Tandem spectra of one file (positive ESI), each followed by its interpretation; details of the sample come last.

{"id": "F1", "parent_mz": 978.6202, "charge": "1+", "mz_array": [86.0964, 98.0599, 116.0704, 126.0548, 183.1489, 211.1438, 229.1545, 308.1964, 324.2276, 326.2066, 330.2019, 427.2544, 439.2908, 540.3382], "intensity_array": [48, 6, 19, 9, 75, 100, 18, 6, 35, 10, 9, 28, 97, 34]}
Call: By mass alone: 126.0548 C6H8NO2+, 116.0704 C5H10NO2+, 98.0599 C5H8NO+, 86.0964 C5H12N+. Possible markers: 86.0964 (leucine or isoleucine immonium). It comes off at 151 s.

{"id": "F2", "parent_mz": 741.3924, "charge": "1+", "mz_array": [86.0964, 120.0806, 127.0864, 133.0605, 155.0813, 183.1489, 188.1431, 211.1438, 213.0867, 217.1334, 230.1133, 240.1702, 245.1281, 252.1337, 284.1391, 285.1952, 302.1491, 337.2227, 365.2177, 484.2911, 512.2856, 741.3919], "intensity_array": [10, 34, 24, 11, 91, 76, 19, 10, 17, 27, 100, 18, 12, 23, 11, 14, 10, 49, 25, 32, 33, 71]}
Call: Ion C36H53N8O9+, likely [M+H]+ of C36H52N8O9; structure open. It comes off at 153 s.
Peak formulas, by exact mass: 86.0964 C5H12N+; 120.0806 C8H10N+; 127.0864 C6H11N2O+; 133.0605 C4H9N2O3+; 155.0813 C7H11N2O2+; 183.1489 C10H19N2O+; 188.1431 C13H18N+; 211.1438 C11H19N2O2+; 213.0867 C9H13N2O4+; 217.1334 C13H17N2O+; 230.1133 C9H16N3O4+; 240.1702 C12H22N3O2+; 245.1281 C14H17N2O2+; 252.1337 C12H18N3O3+; 284.1391 C16H18N3O2+; 285.1952 C18H25N2O+; 302.1491 C16H20N3O3+; 741.3919 C36H53N8O9+ precursor
Ranked candidates for C36H52N8O9 [M+H]+: CCC(C)C(NC(=O)C1CCCN1C(=O)CNC(=O)C1CCCN1C(=O)C(N)Cc1ccccc1)C(=O)N1CCCC1C(=O)NC(CC(N)=O)C(=O)O 0.47; not listed 0.53

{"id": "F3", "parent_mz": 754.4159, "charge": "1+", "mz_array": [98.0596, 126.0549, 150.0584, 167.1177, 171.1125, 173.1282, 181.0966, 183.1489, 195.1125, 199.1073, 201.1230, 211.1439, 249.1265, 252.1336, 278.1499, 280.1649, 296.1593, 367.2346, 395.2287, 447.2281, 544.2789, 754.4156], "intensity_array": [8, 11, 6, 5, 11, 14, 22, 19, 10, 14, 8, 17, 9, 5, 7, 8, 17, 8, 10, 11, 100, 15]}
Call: Ion C35H60N7O9S+, likely [M+H]+ of C35H59N7O9S; structure open. It comes off at 164 s.
Peak formulas, by exact mass: 98.0596 C5H8NO+; 126.0549 C6H8NO2+; 150.0584 C5H12NO2S+; 167.1177 C9H15N2O+; 171.1125 C8H15N2O2+; 173.1282 C8H17N2O2+; 181.0966 C9H13N2O2+; 183.1489 C10H19N2O+; 195.1125 C10H15N2O2+; 199.1073 C9H15N2O3+; 201.1230 C9H17N2O3+; 211.1439 C11H19N2O2+; 252.1336 C12H18N3O3+; 278.1499 C14H20N3O3+; 280.1649 C14H22N3O3+; 296.1593 C14H22N3O4+; 367.2346 C18H31N4O4+; 754.4156 C35H60N7O9S+ precursor
Ranked candidates for C35H59N7O9S [M+H]+: CCC(C)C(NC(=O)C1CCCN1)C(=O)N1CCCC1C(=O)N1CCCC1C(=O)NC(C(=O)NC(C(=O)NC(CCSC)C(=O)O)C(C)C)C(C)O (in silico) 0.11; not listed 0.89

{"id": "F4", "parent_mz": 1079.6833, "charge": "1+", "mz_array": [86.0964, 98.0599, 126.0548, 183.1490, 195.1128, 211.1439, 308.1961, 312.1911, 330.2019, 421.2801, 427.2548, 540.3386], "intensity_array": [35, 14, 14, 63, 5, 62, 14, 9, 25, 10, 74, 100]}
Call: By mass alone: 126.0548 C6H8NO2+, 98.0599 C5H8NO+, 86.0964 C5H12N+. Possible markers: 86.0964 (leucine or isoleucine immonium). It comes off at 147 s.

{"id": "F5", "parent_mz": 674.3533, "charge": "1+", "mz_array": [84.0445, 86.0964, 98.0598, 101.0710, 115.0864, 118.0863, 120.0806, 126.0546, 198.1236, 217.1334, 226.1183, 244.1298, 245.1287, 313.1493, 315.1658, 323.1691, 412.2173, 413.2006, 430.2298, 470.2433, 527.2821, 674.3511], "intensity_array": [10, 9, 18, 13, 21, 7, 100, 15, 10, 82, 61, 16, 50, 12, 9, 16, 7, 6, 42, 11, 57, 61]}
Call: Likely CC(C)C(NC(=O)C(CO)NC(=O)C(CCC(N)=O)NC(=O)C1CCCN1C(=O)C1CCCN1C(=O)C(N)Cc1ccccc1)C(=O)O or a close isomer (C32H47N7O9, [M+H]+). It comes off at 150 s.
Peak formulas, by exact mass: 84.0445 C4H6NO+; 86.0964 C5H12N+; 98.0598 C5H8NO+; 101.0710 C4H9N2O+; 115.0864 C5H11N2O+; 118.0863 C5H12NO2+; 120.0806 C8H10N+; 126.0546 C6H8NO2+; 198.1236 C9H16N3O2+; 217.1334 C13H17N2O+; 226.1183 C10H16N3O3+; 245.1287 C14H17N2O2+; 323.1691 C14H27O8+; 412.2173 C18H30N5O6+; 430.2298 C18H32N5O7+; 470.2433 C29H32N3O3+; 527.2821 C23H39N6O8+; 674.3511 C32H48N7O9+ precursor
Ranked candidates for C32H47N7O9 [M+H]+: CC(C)C(NC(=O)C(CO)NC(=O)C(CCC(N)=O)NC(=O)C1CCCN1C(=O)C1CCCN1C(=O)C(N)Cc1ccccc1)C(=O)O 0.75; not listed 0.25

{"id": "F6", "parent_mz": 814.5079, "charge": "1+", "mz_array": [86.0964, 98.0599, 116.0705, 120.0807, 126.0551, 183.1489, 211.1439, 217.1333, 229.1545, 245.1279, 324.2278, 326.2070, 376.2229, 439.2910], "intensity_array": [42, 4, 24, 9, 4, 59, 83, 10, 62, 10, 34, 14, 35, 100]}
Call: Tentative composition C42H68N7O9+. It comes off at 155 s.
Peak formulas, by exact mass: 86.0964 C5H12N+; 98.0599 C5H8NO+; 116.0705 C5H10NO2+; 120.0807 C8H10N+; 126.0551 C6H8NO2+; 183.1489 C10H19N2O+; 211.1439 C11H19N2O2+; 217.1333 C13H17N2O+; 229.1545 C11H21N2O3+; 245.1279 C14H17N2O2+; 324.2278 C17H30N3O3+

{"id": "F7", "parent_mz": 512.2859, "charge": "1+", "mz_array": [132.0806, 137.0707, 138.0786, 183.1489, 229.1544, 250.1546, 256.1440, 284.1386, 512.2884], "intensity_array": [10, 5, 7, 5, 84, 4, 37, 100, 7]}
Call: Tentative composition C27H38N5O5+. It comes off at 163 s.
Peak formulas, by exact mass: 132.0806 C9H10N+; 137.0707 C7H9N2O+; 183.1489 C10H19N2O+; 229.1544 C11H21N2O3+; 250.1546 C13H20N3O2+; 256.1440 C15H18N3O+; 284.1386 C16H18N3O2+; 512.2884 C27H38N5O5+ precursor

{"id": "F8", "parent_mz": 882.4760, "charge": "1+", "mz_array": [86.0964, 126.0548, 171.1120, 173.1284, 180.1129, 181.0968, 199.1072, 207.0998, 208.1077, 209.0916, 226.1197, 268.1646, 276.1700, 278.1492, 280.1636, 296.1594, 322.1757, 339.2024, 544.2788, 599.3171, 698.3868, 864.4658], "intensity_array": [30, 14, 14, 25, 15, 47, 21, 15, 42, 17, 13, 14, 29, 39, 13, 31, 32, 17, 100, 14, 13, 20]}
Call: Losses from the precursor: H2O to 864.4658. By mass alone: 126.0548 C6H8NO2+, 86.0964 C5H12N+. Possible markers: 86.0964 (leucine or isoleucine immonium). It comes off at 163 s.

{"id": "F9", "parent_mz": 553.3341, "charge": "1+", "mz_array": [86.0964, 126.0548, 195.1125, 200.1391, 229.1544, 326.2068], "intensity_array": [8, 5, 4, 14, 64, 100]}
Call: [M+H]+ of C26H44N6O7; a weak lead is CCC(C)C(NC(=O)C(N)CC(N)=O)C(=O)N1CCCC1C(=O)N1CCCC1C(=O)NC(CC(C)C)C(=O)O or something close to it. It comes off at 148 s.
Peak formulas, by exact mass: 86.0964 C5H12N+; 126.0548 C6H8NO2+; 195.1125 C10H15N2O2+; 200.1391 C9H18N3O2+; 229.1544 C11H21N2O3+; 326.2068 C16H28N3O4+
Ranked candidates for C26H44N6O7 [M+H]+: CCC(C)C(NC(=O)C(N)CC(N)=O)C(=O)N1CCCC1C(=O)N1CCCC1C(=O)NC(CC(C)C)C(=O)O 0.30; CCC(C)C(NC(=O)C1CCCN1C(=O)C1CCCN1C(=O)C(NC(=O)C(N)CC(N)=O)C(C)CC)C(=O)O (in silico) 0.10; not listed 0.60

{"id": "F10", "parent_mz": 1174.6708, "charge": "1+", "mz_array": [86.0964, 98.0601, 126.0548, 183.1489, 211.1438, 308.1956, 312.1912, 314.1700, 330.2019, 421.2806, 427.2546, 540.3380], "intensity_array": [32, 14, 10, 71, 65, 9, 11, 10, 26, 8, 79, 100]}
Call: By mass alone: 126.0548 C6H8NO2+, 98.0601 C5H8NO+, 86.0964 C5H12N+. Possible markers: 86.0964 (leucine or isoleucine immonium). It comes off at 150 s.

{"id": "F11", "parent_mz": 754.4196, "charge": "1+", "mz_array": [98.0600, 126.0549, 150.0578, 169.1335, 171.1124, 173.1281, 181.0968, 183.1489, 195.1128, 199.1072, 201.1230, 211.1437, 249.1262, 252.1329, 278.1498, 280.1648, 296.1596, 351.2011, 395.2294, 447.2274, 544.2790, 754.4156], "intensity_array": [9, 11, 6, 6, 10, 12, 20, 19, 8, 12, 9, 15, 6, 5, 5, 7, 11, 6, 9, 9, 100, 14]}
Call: Ion C35H60N7O9S+, likely [M+H]+ of C35H59N7O9S; structure open. It comes off at 161 s.
Peak formulas, by exact mass: 98.0600 C5H8NO+; 126.0549 C6H8NO2+; 150.0578 C5H12NO2S+; 169.1335 C9H17N2O+; 171.1124 C8H15N2O2+; 173.1281 C8H17N2O2+; 181.0968 C9H13N2O2+; 183.1489 C10H19N2O+; 195.1128 C10H15N2O2+; 199.1072 C9H15N2O3+; 201.1230 C9H17N2O3+; 211.1437 C11H19N2O2+; 252.1329 C12H18N3O3+; 278.1498 C14H20N3O3+; 280.1648 C14H22N3O3+; 296.1596 C14H22N3O4+; 395.2294 C19H31N4O5+; 447.2274 C19H35N4O6S+; 754.4156 C35H60N7O9S+ precursor
Ranked candidates for C35H59N7O9S [M+H]+: CCC(C)C(NC(=O)C1CCCN1)C(=O)N1CCCC1C(=O)N1CCCC1C(=O)NC(C(=O)NC(C(=O)NC(CCSC)C(=O)O)C(C)C)C(C)O (in silico) 0.11; not listed 0.89

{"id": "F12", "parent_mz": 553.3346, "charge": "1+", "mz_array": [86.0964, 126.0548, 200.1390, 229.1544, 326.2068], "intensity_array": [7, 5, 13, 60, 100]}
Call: [M+H]+ of C26H44N6O7; a weak lead is CCC(C)C(NC(=O)C(N)CC(N)=O)C(=O)N1CCCC1C(=O)N1CCCC1C(=O)NC(CC(C)C)C(=O)O or something close to it. It comes off at 161 s.
Peak formulas, by exact mass: 86.0964 C5H12N+; 126.0548 C6H8NO2+; 200.1390 C9H18N3O2+; 229.1544 C11H21N2O3+; 326.2068 C16H28N3O4+
Ranked candidates for C26H44N6O7 [M+H]+: CCC(C)C(NC(=O)C(N)CC(N)=O)C(=O)N1CCCC1C(=O)N1CCCC1C(=O)NC(CC(C)C)C(=O)O 0.30; CCC(C)C(NC(=O)C1CCCN1C(=O)C1CCCN1C(=O)C(NC(=O)C(N)CC(N)=O)C(C)CC)C(=O)O (in silico) 0.10; not listed 0.60

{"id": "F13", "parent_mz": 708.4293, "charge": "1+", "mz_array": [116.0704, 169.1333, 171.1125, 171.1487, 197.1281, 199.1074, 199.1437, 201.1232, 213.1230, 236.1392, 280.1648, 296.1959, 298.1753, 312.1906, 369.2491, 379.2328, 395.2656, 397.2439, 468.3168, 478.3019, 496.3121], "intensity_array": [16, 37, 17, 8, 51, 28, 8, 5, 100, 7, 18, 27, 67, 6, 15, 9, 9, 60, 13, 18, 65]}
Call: Likely CC(C)C(NC(=O)C(NC(=O)C1CCCN1C(=O)C(N)C(C)O)C(C)C)C(=O)NC(C(=O)N1CCCC1C(=O)N1CCCC1C(=O)O)C(C)C or a close isomer (C34H57N7O9, [M+H]+). It comes off at 148 s.
Peak formulas, by exact mass: 116.0704 C5H10NO2+; 169.1333 C9H17N2O+; 171.1125 C8H15N2O2+; 171.1487 C9H19N2O+; 197.1281 C10H17N2O2+; 199.1074 C9H15N2O3+; 199.1437 C10H19N2O2+; 201.1232 C9H17N2O3+; 213.1230 C10H17N2O3+; 236.1392 C12H18N3O2+; 280.1648 C14H22N3O3+; 296.1959 C15H26N3O3+; 298.1753 C14H24N3O4+; 312.1906 C15H26N3O4+; 395.2656 C20H35N4O4+; 496.3121 C24H42N5O6+
Ranked candidates for C34H57N7O9 [M+H]+: CC(C)C(NC(=O)C(NC(=O)C1CCCN1C(=O)C(N)C(C)O)C(C)C)C(=O)NC(C(=O)N1CCCC1C(=O)N1CCCC1C(=O)O)C(C)C 0.78; not listed 0.22

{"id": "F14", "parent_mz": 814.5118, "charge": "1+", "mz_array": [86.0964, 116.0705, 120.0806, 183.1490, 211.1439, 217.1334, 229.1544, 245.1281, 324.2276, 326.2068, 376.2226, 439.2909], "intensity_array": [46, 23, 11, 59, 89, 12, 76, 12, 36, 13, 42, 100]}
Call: Tentative composition C42H68N7O9+. It comes off at 152 s.
Peak formulas, by exact mass: 86.0964 C5H12N+; 116.0705 C5H10NO2+; 120.0806 C8H10N+; 183.1490 C10H19N2O+; 211.1439 C11H19N2O2+; 217.1334 C13H17N2O+; 229.1544 C11H21N2O3+; 245.1281 C14H17N2O2+; 324.2276 C17H30N3O3+

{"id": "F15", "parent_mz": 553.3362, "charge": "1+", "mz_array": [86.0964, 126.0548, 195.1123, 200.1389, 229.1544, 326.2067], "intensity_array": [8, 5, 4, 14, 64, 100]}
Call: [M+H]+ of C26H44N6O7; a weak lead is CCC(C)C(NC(=O)C(N)CC(N)=O)C(=O)N1CCCC1C(=O)N1CCCC1C(=O)NC(CC(C)C)C(=O)O or something close to it. It comes off at 155 s.
Peak formulas, by exact mass: 86.0964 C5H12N+; 126.0548 C6H8NO2+; 195.1123 C10H15N2O2+; 200.1389 C9H18N3O2+; 229.1544 C11H21N2O3+; 326.2067 C16H28N3O4+
Ranked candidates for C26H44N6O7 [M+H]+: CCC(C)C(NC(=O)C(N)CC(N)=O)C(=O)N1CCCC1C(=O)N1CCCC1C(=O)NC(CC(C)C)C(=O)O 0.30; CCC(C)C(NC(=O)C1CCCN1C(=O)C1CCCN1C(=O)C(NC(=O)C(N)CC(N)=O)C(C)CC)C(=O)O (in silico) 0.10; not listed 0.60

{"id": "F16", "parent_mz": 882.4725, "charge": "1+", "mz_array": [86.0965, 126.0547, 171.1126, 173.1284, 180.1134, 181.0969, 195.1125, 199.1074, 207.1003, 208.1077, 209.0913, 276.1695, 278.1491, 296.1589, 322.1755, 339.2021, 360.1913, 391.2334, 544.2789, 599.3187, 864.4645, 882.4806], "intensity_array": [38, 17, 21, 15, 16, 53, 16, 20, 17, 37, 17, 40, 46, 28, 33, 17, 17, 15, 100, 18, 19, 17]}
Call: By mass alone: 173.1284 C8H17N2O2+, 171.1126 C8H15N2O2+, 86.0965 C5H12N+. Possible markers: 86.0965 (leucine or isoleucine immonium). It comes off at 154 s.

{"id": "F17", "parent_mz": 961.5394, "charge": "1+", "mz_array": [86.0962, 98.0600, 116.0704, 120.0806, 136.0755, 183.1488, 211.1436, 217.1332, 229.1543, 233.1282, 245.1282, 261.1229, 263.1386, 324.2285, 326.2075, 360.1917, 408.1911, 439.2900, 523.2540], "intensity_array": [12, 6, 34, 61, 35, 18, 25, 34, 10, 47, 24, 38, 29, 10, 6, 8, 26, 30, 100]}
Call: Tentative composition C50H73N8O11+. It comes off at 157 s.
Peak formulas, by exact mass: 86.0962 C5H12N+; 98.0600 C5H8NO+; 116.0704 C5H10NO2+; 120.0806 C8H10N+; 136.0755 C8H10NO+; 183.1488 C10H19N2O+; 211.1436 C11H19N2O2+; 217.1332 C13H17N2O+; 229.1543 C11H21N2O3+; 233.1282 C13H17N2O2+; 245.1282 C14H17N2O2+; 261.1229 C14H17N2O3+; 263.1386 C14H19N2O3+; 324.2285 C17H30N3O3+

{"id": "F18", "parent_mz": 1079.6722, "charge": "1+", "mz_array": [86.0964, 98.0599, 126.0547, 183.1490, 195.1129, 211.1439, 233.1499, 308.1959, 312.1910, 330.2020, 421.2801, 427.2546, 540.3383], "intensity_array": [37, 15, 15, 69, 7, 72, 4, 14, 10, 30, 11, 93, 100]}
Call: Ion C52H91N10O14+, likely [2M+H]+ of C26H45N5O7; structure open. Class: Polypeptides. Another ion of the same compound would help confirm this. It comes off at 148 s.
Peak formulas, by exact mass: 86.0964 C5H12N+; 98.0599 C5H8NO+; 126.0547 C6H8NO2+; 183.1490 C10H19N2O+; 195.1129 C10H15N2O2+; 211.1439 C11H19N2O2+; 308.1959 C16H26N3O3+

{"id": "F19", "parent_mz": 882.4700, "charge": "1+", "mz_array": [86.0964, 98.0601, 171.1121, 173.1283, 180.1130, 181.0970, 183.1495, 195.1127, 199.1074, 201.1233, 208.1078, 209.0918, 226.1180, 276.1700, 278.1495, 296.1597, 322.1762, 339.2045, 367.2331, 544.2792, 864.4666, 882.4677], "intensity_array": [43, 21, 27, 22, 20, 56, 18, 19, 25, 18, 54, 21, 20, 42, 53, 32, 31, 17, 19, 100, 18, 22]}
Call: By mass alone: 98.0601 C5H8NO+, 86.0964 C5H12N+. Possible markers: 86.0964 (leucine or isoleucine immonium). It comes off at 160 s.

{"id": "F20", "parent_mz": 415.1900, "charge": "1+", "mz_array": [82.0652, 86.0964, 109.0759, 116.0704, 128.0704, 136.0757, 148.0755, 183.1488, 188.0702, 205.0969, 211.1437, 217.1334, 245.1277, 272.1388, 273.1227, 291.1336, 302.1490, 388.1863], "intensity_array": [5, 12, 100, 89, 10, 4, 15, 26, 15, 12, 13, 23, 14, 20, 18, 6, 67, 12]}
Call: By mass alone: 128.0704 C6H10NO2+, 116.0704 C5H10NO2+, 109.0759 C6H9N2+, 86.0964 C5H12N+. It comes off at 156 s.

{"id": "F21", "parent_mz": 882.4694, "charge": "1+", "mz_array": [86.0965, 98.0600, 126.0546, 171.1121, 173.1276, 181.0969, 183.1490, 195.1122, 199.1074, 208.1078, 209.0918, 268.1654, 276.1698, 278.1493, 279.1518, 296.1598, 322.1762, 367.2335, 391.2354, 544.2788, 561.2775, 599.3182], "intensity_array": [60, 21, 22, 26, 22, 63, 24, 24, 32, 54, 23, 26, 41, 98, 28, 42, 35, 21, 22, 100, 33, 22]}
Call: By mass alone: 98.0600 C5H8NO+, 86.0965 C5H12N+. Possible markers: 86.0965 (leucine or isoleucine immonium). It comes off at 158 s.

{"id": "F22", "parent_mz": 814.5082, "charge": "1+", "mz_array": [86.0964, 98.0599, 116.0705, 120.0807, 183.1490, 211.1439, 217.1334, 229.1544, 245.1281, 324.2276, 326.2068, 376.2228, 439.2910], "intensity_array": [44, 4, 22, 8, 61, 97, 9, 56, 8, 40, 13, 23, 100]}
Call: Tentative composition C42H68N7O9+. It comes off at 151 s.
Peak formulas, by exact mass: 86.0964 C5H12N+; 98.0599 C5H8NO+; 116.0705 C5H10NO2+; 120.0807 C8H10N+; 183.1490 C10H19N2O+; 211.1439 C11H19N2O2+; 217.1334 C13H17N2O+; 229.1544 C11H21N2O3+; 245.1281 C14H17N2O2+; 324.2276 C17H30N3O3+

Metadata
Sample origin: Pseudomonas
Instrument: Q Exactive
Title: Fractions Pseudomonas
Repository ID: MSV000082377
